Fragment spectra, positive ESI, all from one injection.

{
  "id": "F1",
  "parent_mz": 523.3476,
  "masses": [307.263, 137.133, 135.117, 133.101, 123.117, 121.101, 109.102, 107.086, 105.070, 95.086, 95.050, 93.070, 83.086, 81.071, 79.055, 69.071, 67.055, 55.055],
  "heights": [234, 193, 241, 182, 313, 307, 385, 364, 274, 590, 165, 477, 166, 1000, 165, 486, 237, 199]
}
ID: Fragments with one fitting formula: 137.133 C10H17+, 135.117 C10H15+, 133.101 C10H13+, 123.117 C9H15+, 121.101 C9H13+, 109.102 C8H13+, 107.086 C8H11+, 105.070 C8H9+, 95.086 C7H11+, 95.050 C6H7O+, 93.070 C7H9+, 83.086 C6H11+, 81.071 C6H9+, 79.055 C6H7+, 67.055 C5H7+. CE 27.5.

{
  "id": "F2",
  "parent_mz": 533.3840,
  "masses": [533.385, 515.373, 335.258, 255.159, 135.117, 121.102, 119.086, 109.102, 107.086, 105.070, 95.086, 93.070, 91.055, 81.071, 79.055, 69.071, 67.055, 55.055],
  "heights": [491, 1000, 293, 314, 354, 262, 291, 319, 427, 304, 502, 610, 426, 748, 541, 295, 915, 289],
  "ann": ["C32H53O6+ (precursor)", "C32H51O5+", "C21H35O3+", "C14H23O4+", "C10H15+", "C9H13+", "C9H11+", "C8H13+", "C8H11+", "C8H9+", "C7H11+", "C7H9+", "C7H7+", "C6H9+", "C6H7+", "C5H9+", "C5H7+", "C4H7+"]
}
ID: C32H53O6+; most likely C32H52O6 as [M+H]+. No structure assigned. Estimated probability 0.76. CE 27.5.

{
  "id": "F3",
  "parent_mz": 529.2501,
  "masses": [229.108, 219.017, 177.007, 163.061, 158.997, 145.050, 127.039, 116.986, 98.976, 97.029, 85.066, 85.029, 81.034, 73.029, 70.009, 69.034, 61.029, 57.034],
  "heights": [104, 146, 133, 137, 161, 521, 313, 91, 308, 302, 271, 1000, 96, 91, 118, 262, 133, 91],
  "ann": ["C11H17O5+", "", "", "C6H11O5+", "", "C6H9O4+", "C6H7O3+", "", "", "C5H5O2+", "C5H9O+", "C4H5O2+", "C5H5O+", "C3H5O2+", "", "C4H5O+", "C2H5O2+", "C3H5O+"]
}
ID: Best ion formula, uncertain: C22H41O14+. Estimated probability 0.83. CE 27.5.

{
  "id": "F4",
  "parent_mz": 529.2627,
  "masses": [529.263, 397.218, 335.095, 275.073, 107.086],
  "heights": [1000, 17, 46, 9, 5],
  "ann": ["C24H42NaO11+ (precursor)", "", "C11H20NaO10+", "C9H16NaO8+", "C8H11+"]
}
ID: C24H42NaO11+; most likely C24H42O11 as [M+Na]+. No structure assigned. Estimated probability 0.87. CE 27.5.

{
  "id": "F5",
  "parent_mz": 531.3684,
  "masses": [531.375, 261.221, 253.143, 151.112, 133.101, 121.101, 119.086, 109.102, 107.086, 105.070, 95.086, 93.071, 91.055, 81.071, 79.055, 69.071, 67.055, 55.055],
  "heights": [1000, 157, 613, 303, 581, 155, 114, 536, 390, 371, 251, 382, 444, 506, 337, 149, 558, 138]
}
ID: Fragments with one fitting formula: 151.112 C10H15O+, 133.101 C10H13+, 121.101 C9H13+, 119.086 C9H11+, 109.102 C8H13+, 107.086 C8H11+, 105.070 C8H9+, 95.086 C7H11+, 93.071 C7H9+, 91.055 C7H7+, 81.071 C6H9+, 79.055 C6H7+. CE 27.5.

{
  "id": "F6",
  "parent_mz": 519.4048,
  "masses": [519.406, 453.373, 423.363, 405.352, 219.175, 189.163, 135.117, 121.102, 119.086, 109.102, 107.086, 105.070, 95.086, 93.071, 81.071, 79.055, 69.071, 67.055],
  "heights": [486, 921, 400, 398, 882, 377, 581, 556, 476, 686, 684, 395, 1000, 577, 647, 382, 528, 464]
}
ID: Tentative formulas, best first: C32H55O5+, score 0.81. Under C32H55O5+: fragment formulas: 453.373 C31H49O2+, 423.363 C30H47O+, 405.352 C30H45+, 219.175 C15H23O+, 135.117 C10H15+, 121.102 C9H13+, 119.086 C9H11+, 109.102 C8H13+, 107.086 C8H11+, 105.070 C8H9+, 95.086 C7H11+, 93.071 C7H9+, 81.071 C6H9+, 79.055 C6H7+, 69.071 C5H9+, 67.055 C5H7+. CE 27.5.

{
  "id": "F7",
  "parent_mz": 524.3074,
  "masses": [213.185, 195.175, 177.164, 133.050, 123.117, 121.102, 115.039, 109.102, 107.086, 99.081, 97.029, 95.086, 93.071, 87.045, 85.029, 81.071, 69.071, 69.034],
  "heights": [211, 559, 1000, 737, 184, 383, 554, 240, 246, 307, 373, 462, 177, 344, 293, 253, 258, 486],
  "ann": ["C13H25O2+", "C13H23O+", "C13H21+", "C5H9O4+", "C9H15+", "C9H13+", "C5H7O3+", "C8H13+", "C8H11+", "C6H11O+", "C5H5O2+", "C7H11+", "C7H9+", "C4H7O2+", "C4H5O2+", "C6H9+", "C5H9+", "C4H5O+"]
}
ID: [M+NH4]+ of C24H42O11; a weak lead is CC(O)C=CC1C(C)CC(OC2OC(COC3OCC(O)(CO)C3O)C(O)C(O)C2O)CC1(C)C or something close to it. Likely class: Prenol lipids. Estimated probability 0.58. CE 27.5.

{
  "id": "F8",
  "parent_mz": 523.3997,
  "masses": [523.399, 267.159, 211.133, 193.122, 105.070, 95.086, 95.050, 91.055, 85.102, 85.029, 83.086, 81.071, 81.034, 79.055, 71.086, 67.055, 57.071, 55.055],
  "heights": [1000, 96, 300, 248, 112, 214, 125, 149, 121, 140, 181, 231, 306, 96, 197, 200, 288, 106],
  "ann": ["C31H55O6+ (precursor)", "C15H23O4+", "C12H19O3+", "C12H17O2+", "C8H9+", "C7H11+", "C6H7O+", "C7H7+", "C6H13+", "C4H5O2+", "C6H11+", "C6H9+", "C5H5O+", "C6H7+", "C5H11+", "C5H7+", "C4H9+", "C4H7+"]
}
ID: Best ion formula, uncertain: C31H55O6+. Estimated probability 0.81. CE 27.5.

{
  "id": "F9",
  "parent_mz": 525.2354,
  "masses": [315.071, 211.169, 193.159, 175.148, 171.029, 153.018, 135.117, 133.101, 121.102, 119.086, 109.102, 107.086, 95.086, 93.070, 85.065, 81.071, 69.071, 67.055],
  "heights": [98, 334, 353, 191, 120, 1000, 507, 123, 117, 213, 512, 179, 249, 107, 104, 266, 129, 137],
  "ann": ["C13H15O9+", "C13H23O2+", "C13H21O+", "C13H19+", "C7H7O5+", "C7H5O4+", "C10H15+", "C10H13+", "C9H13+", "C9H11+", "C8H13+", "C8H11+", "C7H11+", "C7H9+", "C5H9O+", "C6H9+", "C5H9+", "C5H7+"]
}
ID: C26H37O11+; most likely C26H36O11 as [M+H]+. No structure assigned. Likely class: Fatty Acyls. Estimated probability 0.82. CE 27.5.
Candidates for C26H36O11 [M+H]+, with the chance of each: CC1=CC(=O)CC(C)(C)C1CCC(C)OC1OC(COC(=O)c2cc(O)c(O)c(O)c2)C(O)C(O)C1O 30%; none of these 70%

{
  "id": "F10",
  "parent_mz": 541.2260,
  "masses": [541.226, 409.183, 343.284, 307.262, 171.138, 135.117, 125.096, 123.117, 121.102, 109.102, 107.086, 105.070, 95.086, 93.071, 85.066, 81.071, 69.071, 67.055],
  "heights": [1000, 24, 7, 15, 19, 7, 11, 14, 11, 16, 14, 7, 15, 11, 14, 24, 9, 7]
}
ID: Neutral losses: C5H8O4 to 409.183. Fragments with one fitting formula: 171.138 C10H19O2+, 135.117 C10H15+, 125.096 C8H13O+, 123.117 C9H15+, 121.102 C9H13+, 109.102 C8H13+, 107.086 C8H11+, 105.070 C8H9+, 95.086 C7H11+, 93.071 C7H9+, 85.066 C5H9O+, 67.055 C5H7+. CE 27.5.

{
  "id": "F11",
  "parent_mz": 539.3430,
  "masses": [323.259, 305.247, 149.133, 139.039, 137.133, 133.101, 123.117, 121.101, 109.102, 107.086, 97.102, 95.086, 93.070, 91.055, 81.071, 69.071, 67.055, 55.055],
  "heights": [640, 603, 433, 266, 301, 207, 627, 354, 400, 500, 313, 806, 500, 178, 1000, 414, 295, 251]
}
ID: Fragments with one fitting formula: 149.133 C11H17+, 139.039 C7H7O3+, 137.133 C10H17+, 133.101 C10H13+, 123.117 C9H15+, 121.101 C9H13+, 109.102 C8H13+, 107.086 C8H11+, 97.102 C7H13+, 95.086 C7H11+, 93.070 C7H9+, 91.055 C7H7+, 81.071 C6H9+. CE 27.5.

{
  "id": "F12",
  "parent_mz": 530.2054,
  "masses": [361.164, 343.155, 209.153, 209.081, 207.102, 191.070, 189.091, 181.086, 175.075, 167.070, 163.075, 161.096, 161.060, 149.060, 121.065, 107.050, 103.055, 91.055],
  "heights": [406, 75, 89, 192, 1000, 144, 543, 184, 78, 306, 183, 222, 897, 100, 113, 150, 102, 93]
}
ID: Fragments with one fitting formula: 121.065 C8H9O+, 107.050 C7H7O+, 103.055 C8H7+, 91.055 C7H7+. CE 27.5.

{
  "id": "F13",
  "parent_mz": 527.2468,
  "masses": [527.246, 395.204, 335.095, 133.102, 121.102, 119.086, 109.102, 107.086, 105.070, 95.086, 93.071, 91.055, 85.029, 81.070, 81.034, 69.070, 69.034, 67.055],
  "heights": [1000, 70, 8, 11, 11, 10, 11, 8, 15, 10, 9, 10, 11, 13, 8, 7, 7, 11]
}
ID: Tentative formulas, best first: C24H40NaO11+, score 0.33. Neutral losses: C5H8O4 to 395.204. Fragments with one fitting formula: 133.102 C10H13+, 121.102 C9H13+, 119.086 C9H11+, 109.102 C8H13+, 107.086 C8H11+, 105.070 C8H9+, 95.086 C7H11+, 93.071 C7H9+, 91.055 C7H7+, 85.029 C4H5O2+, 81.070 C6H9+, 81.034 C5H5O+, 69.070 C5H9+. CE 27.5.

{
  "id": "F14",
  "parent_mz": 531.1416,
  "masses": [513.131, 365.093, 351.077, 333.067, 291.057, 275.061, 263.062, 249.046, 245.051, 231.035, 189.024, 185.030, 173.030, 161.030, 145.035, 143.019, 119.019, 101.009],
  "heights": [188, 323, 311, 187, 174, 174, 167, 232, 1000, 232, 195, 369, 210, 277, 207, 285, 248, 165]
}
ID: Neutral losses: H2O to 513.131. CE 27.5.

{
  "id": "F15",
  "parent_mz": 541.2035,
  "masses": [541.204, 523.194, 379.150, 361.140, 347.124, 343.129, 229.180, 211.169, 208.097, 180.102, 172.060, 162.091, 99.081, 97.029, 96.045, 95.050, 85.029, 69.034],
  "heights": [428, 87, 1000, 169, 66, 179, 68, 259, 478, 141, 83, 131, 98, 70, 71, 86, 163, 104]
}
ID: Tentative formulas, best first: C24H33N2O12+, score 0.78. If right, neutral C24H32N2O12, [M+H]+. Under C24H33N2O12+: fragment formulas: 523.194 C24H31N2O11+, 379.150 C18H23N2O7+, 361.140 C18H21N2O6+, 347.124 C17H19N2O6+, 343.129 C18H19N2O5+, 229.180 C13H25O3+, 211.169 C13H23O2+, 208.097 C11H14NO3+, 180.102 C10H14NO2+, 172.060 C7H10NO4+, 162.091 C10H12NO+, 99.081 C6H11O+, 97.029 C5H5O2+, 96.045 C5H6NO+, 95.050 C6H7O+, 85.029 C4H5O2+, 69.034 C4H5O+. Neutral losses: C6H10O5 to 379.150, C6H12O6 to 361.140. CE 27.5.

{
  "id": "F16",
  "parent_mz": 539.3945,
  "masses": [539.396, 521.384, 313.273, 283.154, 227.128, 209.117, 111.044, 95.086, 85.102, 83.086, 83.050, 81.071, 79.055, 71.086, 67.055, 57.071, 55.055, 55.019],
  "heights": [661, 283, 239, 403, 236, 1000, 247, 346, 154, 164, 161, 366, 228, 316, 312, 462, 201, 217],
  "ann": ["C31H55O7+ (precursor)", "C31H53O6+", "C19H37O3+", "C15H23O5+", "C12H19O4+", "C12H17O3+", "C6H7O2+", "C7H11+", "C6H13+", "C6H11+", "C5H7O+", "C6H9+", "C6H7+", "C5H11+", "C5H7+", "C4H9+", "C4H7+", "C3H3O+"]
}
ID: Best ion formula, uncertain: C31H55O7+. CE 27.5.

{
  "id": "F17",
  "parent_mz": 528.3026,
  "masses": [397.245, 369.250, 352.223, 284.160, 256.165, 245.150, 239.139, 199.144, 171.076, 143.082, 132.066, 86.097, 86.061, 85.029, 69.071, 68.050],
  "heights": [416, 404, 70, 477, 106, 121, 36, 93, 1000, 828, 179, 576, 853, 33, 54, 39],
  "ann": ["C19H33N4O5+", "", "C18H30N3O4+", "C13H22N3O4+", "C12H22N3O3+", "C11H21N2O4+", "", "C10H19N2O2+", "C7H11N2O3+", "C6H11N2O2+", "C5H10NO3+", "C5H12N+", "C4H8NO+", "", "C5H9+", ""]
}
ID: C24H42N5O8+; most likely C24H41N5O8 as [M+H]+. No structure assigned. Estimated probability 0.78. CE 27.5.

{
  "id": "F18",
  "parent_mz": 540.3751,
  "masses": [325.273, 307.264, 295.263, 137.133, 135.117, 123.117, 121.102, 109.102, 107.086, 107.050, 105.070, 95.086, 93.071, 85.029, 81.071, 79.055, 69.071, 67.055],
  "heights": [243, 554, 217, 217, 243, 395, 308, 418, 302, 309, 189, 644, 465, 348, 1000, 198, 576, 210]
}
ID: Fragments with one fitting formula: 137.133 C10H17+, 135.117 C10H15+, 123.117 C9H15+, 121.102 C9H13+, 109.102 C8H13+, 107.086 C8H11+, 107.050 C7H7O+, 105.070 C8H9+, 95.086 C7H11+, 93.071 C7H9+, 85.029 C4H5O2+, 81.071 C6H9+. CE 27.5.

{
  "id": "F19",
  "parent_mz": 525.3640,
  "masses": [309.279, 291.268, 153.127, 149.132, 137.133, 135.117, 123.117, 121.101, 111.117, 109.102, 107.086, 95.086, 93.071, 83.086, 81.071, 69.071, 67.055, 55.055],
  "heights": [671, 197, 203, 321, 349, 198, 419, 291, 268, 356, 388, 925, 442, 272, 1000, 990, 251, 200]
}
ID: Fragments with one fitting formula: 149.132 C11H17+, 137.133 C10H17+, 135.117 C10H15+, 123.117 C9H15+, 121.101 C9H13+, 111.117 C8H15+, 109.102 C8H13+, 107.086 C8H11+, 95.086 C7H11+, 93.071 C7H9+, 83.086 C6H11+, 81.071 C6H9+. CE 27.5.

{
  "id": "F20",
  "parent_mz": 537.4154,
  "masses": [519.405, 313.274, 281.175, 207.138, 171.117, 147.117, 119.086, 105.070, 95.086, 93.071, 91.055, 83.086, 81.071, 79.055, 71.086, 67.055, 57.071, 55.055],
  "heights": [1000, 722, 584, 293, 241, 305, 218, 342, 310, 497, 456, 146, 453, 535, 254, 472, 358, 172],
  "ann": ["C32H55O5+", "C19H37O3+", "C16H25O4+", "C13H19O2+", "C13H15+", "C11H15+", "C9H11+", "C8H9+", "C7H11+", "C7H9+", "C7H7+", "C6H11+", "C6H9+", "C6H7+", "C5H11+", "C5H7+", "C4H9+", "C4H7+"]
}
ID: Best ion formula, uncertain: C32H57O6+. CE 27.5.

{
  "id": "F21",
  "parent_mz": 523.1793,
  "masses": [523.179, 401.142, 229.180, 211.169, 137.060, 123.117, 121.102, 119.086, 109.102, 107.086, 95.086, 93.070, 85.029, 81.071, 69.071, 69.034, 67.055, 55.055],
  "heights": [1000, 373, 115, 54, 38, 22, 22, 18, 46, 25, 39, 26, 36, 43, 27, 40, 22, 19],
  "ann": ["C23H32NaO12+ (precursor)", "C16H26NaO10+", "C13H25O3+", "C13H23O2+", "C8H9O2+", "C9H15+", "C9H13+", "C9H11+", "C8H13+", "C8H11+", "C7H11+", "C7H9+", "C4H5O2+", "C6H9+", "C5H9+", "C4H5O+", "C5H7+", "C4H7+"]
}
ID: Best ion formula, uncertain: C23H32NaO12+. Estimated probability 0.61. CE 27.5.

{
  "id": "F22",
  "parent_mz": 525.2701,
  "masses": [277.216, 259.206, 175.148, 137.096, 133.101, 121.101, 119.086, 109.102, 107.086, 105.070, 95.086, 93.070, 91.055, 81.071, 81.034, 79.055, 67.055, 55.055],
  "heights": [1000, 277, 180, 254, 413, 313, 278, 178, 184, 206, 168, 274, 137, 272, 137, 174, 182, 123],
  "ann": ["C18H29O2+", "C18H27O+", "C13H19+", "C9H13O+", "C10H13+", "C9H13+", "C9H11+", "C8H13+", "C8H11+", "C8H9+", "C7H11+", "C7H9+", "C7H7+", "C6H9+", "C5H5O+", "C6H7+", "C5H7+", "C4H7+"]
}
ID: C27H41O10+; most likely C27H40O10 as [M+H]+. No structure assigned. Estimated probability 0.80. CE 27.5.

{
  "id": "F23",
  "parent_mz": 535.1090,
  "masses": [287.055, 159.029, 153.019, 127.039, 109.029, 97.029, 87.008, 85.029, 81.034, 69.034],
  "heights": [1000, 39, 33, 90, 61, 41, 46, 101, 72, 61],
  "ann": ["C15H11O6+", "", "", "C6H7O3+", "C6H5O2+", "C5H5O2+", "C3H3O3+", "C4H5O2+", "C5H5O+", "C4H5O+"]
}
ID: Likely UNII-Y21Y84KXUM, O=C(O)CC(=O)OCC1OC(Oc2c(-c3ccc(O)cc3)oc3cc(O)cc(O)c3c2=O)C(O)C(O)C1O or a close isomer (C24H22O14, [M+H]+). Likely class: Flavonoids. Estimated probability 0.76. CE 27.5.
Candidates for C24H22O14 [M+H]+, with the chance of each: UNII-Y21Y84KXUM, O=C(O)CC(=O)OCC1OC(Oc2c(-c3ccc(O)cc3)oc3cc(O)cc(O)c3c2=O)C(O)C(O)C1O 76%; none of these 24%

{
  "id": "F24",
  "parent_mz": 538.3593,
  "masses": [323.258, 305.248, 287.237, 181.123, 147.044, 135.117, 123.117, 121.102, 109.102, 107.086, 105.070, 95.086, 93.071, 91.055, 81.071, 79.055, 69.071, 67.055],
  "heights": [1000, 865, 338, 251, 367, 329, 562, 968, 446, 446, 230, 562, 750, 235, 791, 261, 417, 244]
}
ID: Fragments with one fitting formula: 135.117 C10H15+, 123.117 C9H15+, 121.102 C9H13+, 109.102 C8H13+, 107.086 C8H11+, 105.070 C8H9+, 95.086 C7H11+, 93.071 C7H9+, 91.055 C7H7+, 81.071 C6H9+. CE 27.5.

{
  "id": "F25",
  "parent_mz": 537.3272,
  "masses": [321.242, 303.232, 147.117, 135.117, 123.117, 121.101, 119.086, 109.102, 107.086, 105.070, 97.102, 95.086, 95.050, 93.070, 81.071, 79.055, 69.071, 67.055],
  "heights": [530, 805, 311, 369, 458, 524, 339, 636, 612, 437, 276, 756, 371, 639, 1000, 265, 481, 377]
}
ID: Fragments with one fitting formula: 147.117 C11H15+, 135.117 C10H15+, 123.117 C9H15+, 121.101 C9H13+, 119.086 C9H11+, 109.102 C8H13+, 107.086 C8H11+, 105.070 C8H9+, 97.102 C7H13+, 95.086 C7H11+, 95.050 C6H7O+, 93.070 C7H9+, 81.071 C6H9+, 79.055 C6H7+, 69.071 C5H9+, 67.055 C5H7+. CE 27.5.

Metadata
Source given for the study: Camellia sinensis
Mass spectrometer: Q Exactive
Dataset: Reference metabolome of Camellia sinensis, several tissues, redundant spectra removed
